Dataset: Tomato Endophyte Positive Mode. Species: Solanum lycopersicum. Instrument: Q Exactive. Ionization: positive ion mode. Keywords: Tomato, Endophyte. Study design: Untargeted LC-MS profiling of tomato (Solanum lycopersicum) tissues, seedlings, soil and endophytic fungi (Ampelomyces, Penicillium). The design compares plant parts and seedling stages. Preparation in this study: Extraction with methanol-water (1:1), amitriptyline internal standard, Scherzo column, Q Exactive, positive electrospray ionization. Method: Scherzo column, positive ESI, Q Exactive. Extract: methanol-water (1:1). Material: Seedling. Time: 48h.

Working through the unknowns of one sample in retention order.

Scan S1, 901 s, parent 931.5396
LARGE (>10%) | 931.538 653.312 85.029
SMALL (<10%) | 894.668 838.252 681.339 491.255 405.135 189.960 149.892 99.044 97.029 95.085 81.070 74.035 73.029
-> Fragments with one fitting formula: 97.029 C5H5O2+, 95.085 C7H11+, 85.029 C4H5O2+, 81.070 C6H9+, 73.029 C3H5O2+. Formula: undetermined. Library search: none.

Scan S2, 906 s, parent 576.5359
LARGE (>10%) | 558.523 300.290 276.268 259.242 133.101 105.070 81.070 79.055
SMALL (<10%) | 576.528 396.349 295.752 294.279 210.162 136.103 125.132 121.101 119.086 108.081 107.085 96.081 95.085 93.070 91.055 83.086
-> Ion C37H70NO3+, likely [M+H]+ of C37H69NO3; structure open. Confidence 0.82.
Fragment ions: m/z 558.523 C37H68NO2+ loss of H2O | m/z 396.349 C24H46NO3+ | m/z 300.290 C18H38NO2+ | m/z 294.279 C19H36NO+ | m/z 276.268 C19H34N+ | m/z 259.242 C19H31+ | m/z 133.101 C10H13+ | m/z 125.132 C9H17+ | m/z 108.081 C7H10N+ | m/z 107.085 C8H11+ | m/z 105.070 C8H9+ | m/z 96.081 C6H10N+ | m/z 95.085 C7H11+ | m/z 93.070 C7H9+ | m/z 83.086 C6H11+ | m/z 81.070 C6H9+ | m/z 79.055 C6H7+

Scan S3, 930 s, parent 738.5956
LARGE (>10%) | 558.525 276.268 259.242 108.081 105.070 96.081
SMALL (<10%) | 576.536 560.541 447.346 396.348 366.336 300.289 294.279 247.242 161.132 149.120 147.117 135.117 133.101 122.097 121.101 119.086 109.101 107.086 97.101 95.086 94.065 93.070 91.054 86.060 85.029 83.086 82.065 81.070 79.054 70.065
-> Fragments with one fitting formula: 147.117 C11H15+, 135.117 C10H15+, 133.101 C10H13+, 119.086 C9H11+, 108.081 C7H10N+, 107.086 C8H11+, 105.070 C8H9+, 97.101 C7H13+, 96.081 C6H10N+, 95.086 C7H11+, 94.065 C6H8N+, 93.070 C7H9+, 91.054 C7H7+, 83.086 C6H11+, 81.070 C6H9+, 79.054 C6H7+. Formula: undetermined. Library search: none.

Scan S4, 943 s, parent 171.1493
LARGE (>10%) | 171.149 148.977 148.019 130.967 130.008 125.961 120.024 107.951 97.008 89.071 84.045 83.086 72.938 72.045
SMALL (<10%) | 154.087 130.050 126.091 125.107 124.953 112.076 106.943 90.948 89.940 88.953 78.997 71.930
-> [M+H]+ of C9H18N2O; best candidate, uncertain: 3-Cyclohexyl-1,1-dimethylurea, CN(C)C(=O)NC1CCCCC1. Some main peaks are unassigned, so the spectrum may be mixed.

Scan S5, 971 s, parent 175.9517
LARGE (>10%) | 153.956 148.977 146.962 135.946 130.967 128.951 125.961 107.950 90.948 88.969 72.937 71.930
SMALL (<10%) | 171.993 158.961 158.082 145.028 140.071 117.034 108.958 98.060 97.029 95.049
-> Likely inorganic or metal-containing ion. Confidence 0.65.

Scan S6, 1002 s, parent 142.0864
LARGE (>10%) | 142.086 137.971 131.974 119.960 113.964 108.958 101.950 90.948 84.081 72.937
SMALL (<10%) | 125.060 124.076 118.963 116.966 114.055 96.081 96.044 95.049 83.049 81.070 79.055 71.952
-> Ion formula probably C7H12NO2+. Some main peaks are unassigned, so the spectrum may be mixed.

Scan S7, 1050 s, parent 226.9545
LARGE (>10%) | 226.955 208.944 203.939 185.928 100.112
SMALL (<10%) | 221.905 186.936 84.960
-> Likely inorganic or metal-containing ion. Confidence 0.80.
